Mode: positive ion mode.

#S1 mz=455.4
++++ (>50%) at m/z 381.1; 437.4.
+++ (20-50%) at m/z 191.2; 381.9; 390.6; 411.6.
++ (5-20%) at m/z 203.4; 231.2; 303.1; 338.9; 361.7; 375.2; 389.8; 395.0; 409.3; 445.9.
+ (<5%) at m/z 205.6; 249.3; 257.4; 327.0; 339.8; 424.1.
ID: Ion formula probably C30H47O3+. The call may need more than this one scan. RT 24.4 min. Collision energy 35.

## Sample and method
Species named by the depositors: Spinacia oleracea
Instrument: LTQ-FT (Thermo Fisher Scientific)
Sample metadata: cultivar: Kanaji; tissue: leaf; organism: Spinacia oleracea
Dataset: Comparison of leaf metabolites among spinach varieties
